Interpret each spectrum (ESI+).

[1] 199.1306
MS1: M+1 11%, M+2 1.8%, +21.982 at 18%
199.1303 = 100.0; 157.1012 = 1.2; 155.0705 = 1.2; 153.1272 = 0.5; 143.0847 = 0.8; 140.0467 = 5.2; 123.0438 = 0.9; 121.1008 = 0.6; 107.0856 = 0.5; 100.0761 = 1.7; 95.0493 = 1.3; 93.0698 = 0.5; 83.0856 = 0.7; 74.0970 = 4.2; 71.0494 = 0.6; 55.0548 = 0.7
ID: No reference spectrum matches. No formula scored well. Low-mass fragments fit 121.1008 C9H13+, 74.0970 C4H12N+. Eluted at 5.8 min. Collision energy 40.

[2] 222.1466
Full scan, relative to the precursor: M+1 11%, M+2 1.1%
222.1475 = 100.0 [precursor]; 218.8453 = 2.0; 205.1230 = 0.5; 191.1041 = 13.3 [C10H16NaO2+ (loss of CH5N)]; 181.0863 = 0.5; 177.1281 = 0.6; 163.1120 = 0.7 [C11H15O+ (loss of H6NNaO)]; 135.1172 = 0.5 [C10H15+ (loss of CH6NNaO2)]; 93.0703 = 0.8 [C7H9+]; 59.0692 = 1.3; 58.0658 = 3.8 [C3H8N+]
ID: Best ion formula, uncertain: C11H21NNaO2+. Eluted at 5.8 min. Collision energy 40.

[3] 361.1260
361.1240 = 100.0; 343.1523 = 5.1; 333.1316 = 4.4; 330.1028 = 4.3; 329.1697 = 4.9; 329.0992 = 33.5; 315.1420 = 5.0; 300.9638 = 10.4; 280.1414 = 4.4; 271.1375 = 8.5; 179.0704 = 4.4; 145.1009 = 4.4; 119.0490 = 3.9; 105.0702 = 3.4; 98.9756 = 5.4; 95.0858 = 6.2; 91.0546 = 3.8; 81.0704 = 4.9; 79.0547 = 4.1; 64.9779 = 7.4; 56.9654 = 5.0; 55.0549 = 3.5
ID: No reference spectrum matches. No formula scored well. Low-mass fragments fit 145.1009 C11H13+, 105.0702 C8H9+, 95.0858 C7H11+, 91.0546 C7H7+, 81.0704 C6H9+, 79.0547 C6H7+, 55.0549 C4H7+. The spectrum may be mixed. Eluted at 5.8 min. Collision energy 40.

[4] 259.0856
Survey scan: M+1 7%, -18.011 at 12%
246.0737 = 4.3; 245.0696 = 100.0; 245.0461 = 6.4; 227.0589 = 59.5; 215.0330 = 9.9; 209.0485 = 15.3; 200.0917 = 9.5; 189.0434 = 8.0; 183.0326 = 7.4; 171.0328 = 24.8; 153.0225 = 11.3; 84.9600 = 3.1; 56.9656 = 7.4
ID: Likely metal adduct ion. Eluted at 5.8 min. Collision energy 40.

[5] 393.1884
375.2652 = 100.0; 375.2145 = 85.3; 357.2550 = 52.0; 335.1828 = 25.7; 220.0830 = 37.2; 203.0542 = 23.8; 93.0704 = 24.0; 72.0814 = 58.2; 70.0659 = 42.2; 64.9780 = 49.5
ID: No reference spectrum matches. No formula scored well. Low-mass fragments fit 93.0704 C7H9+, 72.0814 C4H10N+, 70.0659 C4H8N+. The spectrum may be mixed. Eluted at 5.8 min. Collision energy 40.

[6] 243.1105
243.1110 = 44.0 [precursor]; 230.0768 = 3.1; 229.0737 = 78.6; 217.0777 = 7.1; 216.2191 = 4.5; 216.1924 = 5.2; 216.0769 = 70.3; 211.0829 = 5.6; 211.0617 = 10.3; 201.0799 = 4.7; 200.0825 = 15.5; 199.0648 = 12.5; 198.0664 = 45.2 [C11H11NaO2+•]; 181.0529 = 4.8; 173.0909 = 4.3; 173.0657 = 3.3; 172.0870 = 100.0 [C10H13NaO+•]; 170.0715 = 12.0 [C10H11NaO+•]; 145.0761 = 10.9 [C9H9N2+ (loss of C3H7NaO2)]; 56.9655 = 5.8
ID: Tentatively O=c1cccc2n1CC1CC2CN(CO)C1 (C12H16N2O2, [M+Na]+). Another ion of the same compound would help confirm this. The spectrum may be mixed. Eluted at 5.9 min. Collision energy 40.

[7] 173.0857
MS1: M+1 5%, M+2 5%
173.0853 = 100.0 [precursor]; 158.0620 = 4.3; 131.0855 = 0.7; 130.0431 = 0.8 [C4H8N3S+ (loss of C2H5N)]; 129.0356 = 1.0; 103.0327 = 20.5 [C3H7N2S+ (loss of C3H6N2)]; 76.0221 = 8.0 [C2H6NS+ (loss of C4H7N3)]; 71.0610 = 3.6 [C3H7N2+]
ID: [M+H]+ of C6H12N4S, probably 3-N,3-N,5-N,5-N-tetramethyl-1,2,4-thiadiazole-3,5-diamine, CN(C)c1nsc(N(C)C)n1. Likely class: Organonitrogen compounds. Eluted at 5.8 min. Collision energy 40.
Chance of each structure for C6H12N4S [M+H]+: 75% 3-N,3-N,5-N,5-N-tetramethyl-1,2,4-thiadiazole-3,5-diamine, CN(C)c1nsc(N(C)C)n1 | 25% something else

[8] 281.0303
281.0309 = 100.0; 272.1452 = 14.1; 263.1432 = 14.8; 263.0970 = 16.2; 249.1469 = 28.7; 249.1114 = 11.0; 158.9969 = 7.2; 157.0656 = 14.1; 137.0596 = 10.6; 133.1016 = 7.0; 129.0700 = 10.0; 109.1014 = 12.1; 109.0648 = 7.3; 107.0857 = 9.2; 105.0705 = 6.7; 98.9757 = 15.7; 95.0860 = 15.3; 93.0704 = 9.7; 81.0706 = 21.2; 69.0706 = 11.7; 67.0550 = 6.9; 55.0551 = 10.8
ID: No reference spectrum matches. No formula scored well. Low-mass fragments fit 129.0700 C10H9+, 69.0706 C5H9+, 67.0550 C5H7+, 55.0551 C4H7+. The spectrum may be mixed. Eluted at 5.8 min. Collision energy 40.

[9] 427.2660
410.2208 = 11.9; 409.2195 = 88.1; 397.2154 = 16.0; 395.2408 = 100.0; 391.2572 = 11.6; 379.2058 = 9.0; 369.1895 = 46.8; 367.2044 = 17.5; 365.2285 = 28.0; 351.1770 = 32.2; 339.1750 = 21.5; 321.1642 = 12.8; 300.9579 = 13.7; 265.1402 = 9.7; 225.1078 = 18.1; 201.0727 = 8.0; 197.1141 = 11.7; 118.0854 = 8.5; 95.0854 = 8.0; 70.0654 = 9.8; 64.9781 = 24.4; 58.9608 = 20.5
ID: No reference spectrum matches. No formula scored well. Neutral losses: CH4O to 395.2408. Low-mass fragments fit 95.0854 C7H11+, 70.0654 C4H8N+. The spectrum may be mixed. Eluted at 5.8 min. Collision energy 40.

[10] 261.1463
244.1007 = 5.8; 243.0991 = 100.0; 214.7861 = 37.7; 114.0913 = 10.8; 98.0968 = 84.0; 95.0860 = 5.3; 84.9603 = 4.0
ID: Best ion formula, uncertain: C14H22NaO3+. Another ion of the same compound would help confirm this. The spectrum may be mixed. Eluted at 5.8 min. Collision energy 40.

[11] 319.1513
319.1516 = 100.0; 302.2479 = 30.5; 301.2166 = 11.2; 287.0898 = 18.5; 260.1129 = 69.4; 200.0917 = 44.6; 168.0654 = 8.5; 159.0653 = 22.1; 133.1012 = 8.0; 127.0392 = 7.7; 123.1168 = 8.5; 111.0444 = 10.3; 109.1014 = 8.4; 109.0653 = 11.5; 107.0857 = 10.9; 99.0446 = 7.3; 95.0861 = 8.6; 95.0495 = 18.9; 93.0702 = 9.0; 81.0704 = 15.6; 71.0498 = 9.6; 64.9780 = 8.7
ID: Best ion formula, uncertain: C16H24NaO5+. Another ion of the same compound would help confirm this. The spectrum may be mixed. Eluted at 5.8 min. Collision energy 40.

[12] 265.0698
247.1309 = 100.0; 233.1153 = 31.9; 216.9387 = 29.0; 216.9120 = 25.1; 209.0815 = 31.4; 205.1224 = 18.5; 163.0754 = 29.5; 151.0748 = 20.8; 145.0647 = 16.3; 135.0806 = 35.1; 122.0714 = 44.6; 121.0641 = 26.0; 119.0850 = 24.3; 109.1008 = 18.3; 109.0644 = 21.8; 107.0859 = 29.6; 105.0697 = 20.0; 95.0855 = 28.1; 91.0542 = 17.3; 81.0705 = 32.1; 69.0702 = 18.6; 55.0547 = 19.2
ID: The ion is C12H10N4NaO2+. Another ion of the same compound would help confirm this. The spectrum may be mixed. Eluted at 5.8 min. Collision energy 40.

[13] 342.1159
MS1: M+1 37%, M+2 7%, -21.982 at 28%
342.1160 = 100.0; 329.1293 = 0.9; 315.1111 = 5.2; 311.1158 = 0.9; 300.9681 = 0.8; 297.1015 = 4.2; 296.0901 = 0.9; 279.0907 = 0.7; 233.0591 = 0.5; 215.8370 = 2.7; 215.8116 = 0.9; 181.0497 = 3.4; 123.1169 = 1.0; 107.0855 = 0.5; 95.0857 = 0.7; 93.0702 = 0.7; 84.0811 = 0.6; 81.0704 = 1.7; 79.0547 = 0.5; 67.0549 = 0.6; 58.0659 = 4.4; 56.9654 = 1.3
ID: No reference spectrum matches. No formula scored well. Low-mass fragments fit 123.1169 C9H15+, 107.0855 C8H11+, 95.0857 C7H11+, 93.0702 C7H9+, 84.0811 C5H10N+, 81.0704 C6H9+, 79.0547 C6H7+, 67.0549 C5H7+, 58.0659 C3H8N+. Eluted at 5.8 min. Collision energy 40.

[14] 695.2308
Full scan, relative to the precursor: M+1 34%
695.2290 = 24.5 [precursor]; 664.2033 = 9.8; 663.2047 = 100.0 [C33H36NaO13+ (loss of CH4O)]; 620.5422 = 4.4; 590.8894 = 3.7; 470.1555 = 15.2 [C23H27NaO9+•]; 439.1362 = 34.2 [C22H24NaO8+]; 315.0600 = 3.5; 300.9908 = 3.3; 300.9529 = 9.3; 257.0791 = 3.5; 256.0699 = 6.4; 219.0656 = 5.2 [C12H11O4+]; 205.0475 = 6.7 [C9H10NaO4+]; 100.8825 = 3.2; 70.9725 = 3.4; 50.0800 = 3.1
ID: Likely formula C34H40O14 ([M+Na]+, ion C34H40NaO14+). Likely class: Furanoid lignans. Eluted at 5.9 min. Collision energy 40.

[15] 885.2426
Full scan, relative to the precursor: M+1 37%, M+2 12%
885.2411 = 100.0 [precursor]; 661.1901 = 2.1; 597.1582 = 5.4 [C28H30NaO13+]; 579.1462 = 4.1 [C28H28NaO12+]; 343.0789 = 21.1 [C16H16NaO7+]; 329.0832 = 2.8 [C21H13O4+]; 300.9536 = 3.7 [C2H5O17+]; 199.0372 = 7.3 [C10H8NaO3+]; 177.0549 = 26.7 [C10H9O3+]; 169.0499 = 3.8 [C8H9O4+]; 149.0589 = 2.7; 149.0212 = 3.7 [C6H6NaO3+]; 145.0283 = 20.9 [C9H5O2+]; 131.1003 = 1.7; 127.0391 = 2.3 [C6H7O3+]; 117.0340 = 8.3 [C8H5O+]; 109.0283 = 4.0 [C6H5O2+]; 89.0387 = 3.6 [C7H5+]; 86.0509 = 1.8; 81.0337 = 2.9 [C5H5O+]
ID: Tentatively COc1cc(C=CC(=O)OCC2OC(COC(C)=O)(OC3OC(COC(C)=O)C(OC(C)=O)C(O)C3OC(C)=O)C(OC(=O)C=Cc3ccc(O)c(OC)c3)C2O)ccc1O or a related isomer (C40H46O21, [M+Na]+). Eluted at 5.8 min. Collision energy 40.
Chance of each structure for C40H46O21 [M+Na]+: 53% COc1cc(C=CC(=O)OCC2OC(COC(C)=O)(OC3OC(COC(C)=O)C(OC(C)=O)C(O)C3OC(C)=O)C(OC(=O)C=Cc3ccc(O)c(OC)c3)C2O)ccc1O | 10% COc1cc(C=CC(=O)OCC2OC(COC(C)=O)(OC3OC(COC(C)=O)C(OC(C)=O)C(OC(C)=O)C3O)C(OC(=O)C=Cc3ccc(O)c(OC)c3)C2O)ccc1O | 8% COc1cc(C=CC(=O)OCC2OC(COC(C)=O)(OC3OC(COC(C)=O)C(O)C(OC(C)=O)C3OC(C)=O)C(OC(=O)C=Cc3ccc(O)c(OC)c3)C2O)ccc1O | 5% COc1cc(C=CC(=O)OCC2OC(CO)(OC3OC(COC(C)=O)C(OC(C)=O)C(OC(C)=O)C3OC(C)=O)C(OC(=O)C=Cc3ccc(O)c(OC)c3)C2O)ccc1O | 24% something else

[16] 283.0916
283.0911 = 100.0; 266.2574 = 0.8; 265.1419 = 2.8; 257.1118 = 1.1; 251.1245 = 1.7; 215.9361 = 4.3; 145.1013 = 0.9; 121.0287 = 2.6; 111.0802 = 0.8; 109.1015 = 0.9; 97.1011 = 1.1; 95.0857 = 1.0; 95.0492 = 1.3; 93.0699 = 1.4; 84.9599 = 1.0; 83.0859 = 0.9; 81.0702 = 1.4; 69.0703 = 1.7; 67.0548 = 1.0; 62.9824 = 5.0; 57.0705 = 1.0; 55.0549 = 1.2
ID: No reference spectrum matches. No formula scored well. Low-mass fragments fit 97.1011 C7H13+, 95.0857 C7H11+, 93.0699 C7H9+, 83.0859 C6H11+, 81.0702 C6H9+, 69.0703 C5H9+, 67.0548 C5H7+, 57.0705 C4H9+, 55.0549 C4H7+. The spectrum may be mixed. Eluted at 5.8 min. Collision energy 40.

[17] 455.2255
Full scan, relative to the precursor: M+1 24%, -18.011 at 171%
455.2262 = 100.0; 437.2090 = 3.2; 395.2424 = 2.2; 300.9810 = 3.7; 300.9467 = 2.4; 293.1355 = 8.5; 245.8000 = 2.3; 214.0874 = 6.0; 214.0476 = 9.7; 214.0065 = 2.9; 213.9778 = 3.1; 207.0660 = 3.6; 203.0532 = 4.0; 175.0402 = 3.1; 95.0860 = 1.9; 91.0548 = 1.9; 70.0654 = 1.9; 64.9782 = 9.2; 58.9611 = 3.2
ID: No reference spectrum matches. No formula scored well. Low-mass fragments fit 95.0860 C7H11+, 91.0548 C7H7+, 70.0654 C4H8N+. Eluted at 5.8 min. Collision energy 40.

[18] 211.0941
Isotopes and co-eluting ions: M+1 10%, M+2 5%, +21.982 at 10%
211.0944 = 100.0 [precursor]; 193.1225 = 3.9; 179.1046 = 4.4; 151.1118 = 3.3; 151.0750 = 1.9 [C9H11O2+ (loss of H5NaO2)]; 147.1169 = 1.7; 133.1010 = 2.1; 123.0798 = 1.7 [C8H11O+ (loss of CH5NaO3)]; 119.0855 = 1.8 [C9H11+ (loss of H5NaO4)]; 109.1011 = 2.6 [C8H13+]; 109.0650 = 4.0 [C7H9O+]; 99.0444 = 2.9 [C5H7O2+]; 97.0648 = 1.9 [C6H9O+]; 95.0856 = 2.4 [C7H11+]; 95.0494 = 2.3 [C6H7O+]; 93.0703 = 1.7 [C7H9+]; 91.0544 = 2.2 [C7H7+]; 85.0650 = 2.1 [C5H9O+]; 83.0495 = 2.8 [C5H7O+]; 81.0703 = 2.8 [C6H9+]; 67.0547 = 2.1 [C5H7+]; 57.0343 = 21.9 [C3H5O+]
ID: Likely formula C9H16O4 ([M+Na]+, ion C9H16NaO4+). Eluted at 5.8 min. Collision energy 40.

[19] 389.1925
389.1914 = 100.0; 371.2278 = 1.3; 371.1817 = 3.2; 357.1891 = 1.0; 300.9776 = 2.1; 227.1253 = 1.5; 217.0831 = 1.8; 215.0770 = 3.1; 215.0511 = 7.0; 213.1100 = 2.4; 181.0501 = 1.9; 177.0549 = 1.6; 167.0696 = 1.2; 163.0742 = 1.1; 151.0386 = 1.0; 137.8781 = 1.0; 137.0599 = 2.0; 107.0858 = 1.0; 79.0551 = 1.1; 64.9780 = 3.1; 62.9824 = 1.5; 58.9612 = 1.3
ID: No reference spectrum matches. No formula scored well. Neutral losses: H2O to 371.1817. Low-mass fragments fit 107.0858 C8H11+, 79.0551 C6H7+. The spectrum may be mixed. Eluted at 5.8 min. Collision energy 40.

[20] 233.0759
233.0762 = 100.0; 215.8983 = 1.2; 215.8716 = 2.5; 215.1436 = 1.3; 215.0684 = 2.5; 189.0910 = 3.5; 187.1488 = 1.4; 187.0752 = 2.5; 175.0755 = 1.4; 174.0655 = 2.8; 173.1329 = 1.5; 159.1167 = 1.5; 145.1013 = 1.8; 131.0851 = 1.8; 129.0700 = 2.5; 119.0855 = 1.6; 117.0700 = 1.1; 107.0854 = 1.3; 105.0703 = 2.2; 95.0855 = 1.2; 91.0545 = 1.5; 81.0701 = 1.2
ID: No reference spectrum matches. No formula scored well. Low-mass fragments fit 145.1013 C11H13+, 129.0700 C10H9+, 119.0855 C9H11+, 117.0700 C9H9+, 107.0854 C8H11+, 105.0703 C8H9+, 91.0545 C7H7+, 81.0701 C6H9+. The spectrum may be mixed. Eluted at 5.8 min. Collision energy 40.

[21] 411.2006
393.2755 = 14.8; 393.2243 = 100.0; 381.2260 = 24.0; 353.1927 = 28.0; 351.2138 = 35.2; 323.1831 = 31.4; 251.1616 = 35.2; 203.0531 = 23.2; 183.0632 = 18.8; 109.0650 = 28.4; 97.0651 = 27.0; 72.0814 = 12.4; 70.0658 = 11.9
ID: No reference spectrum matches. No formula scored well. Low-mass fragments fit 97.0651 C6H9O+, 72.0814 C4H10N+, 70.0658 C4H8N+. The spectrum may be mixed. Eluted at 5.8 min. Collision energy 40.

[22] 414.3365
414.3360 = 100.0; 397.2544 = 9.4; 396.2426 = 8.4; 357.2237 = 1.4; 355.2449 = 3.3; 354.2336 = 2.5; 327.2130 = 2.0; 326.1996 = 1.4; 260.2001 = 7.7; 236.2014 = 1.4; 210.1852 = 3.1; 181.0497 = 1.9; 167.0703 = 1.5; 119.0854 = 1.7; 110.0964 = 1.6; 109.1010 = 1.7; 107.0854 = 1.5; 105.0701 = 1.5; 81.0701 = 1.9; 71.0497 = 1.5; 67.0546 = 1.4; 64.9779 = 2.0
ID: Best ion formula, uncertain: C27H44NO2+. The spectrum may be mixed. Eluted at 5.8 min. Collision energy 40.

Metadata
Sample origin: Triticum aestivum
MS platform: Thermo Q Exactive HF-X Orbitrap
Material: grain
Method: positive polarity, C18
Extract: 80% methanol
Strain: Zhengmai 7698
Sample metadata: sample source: wheat grains; cultivar: ZM7698
Dataset: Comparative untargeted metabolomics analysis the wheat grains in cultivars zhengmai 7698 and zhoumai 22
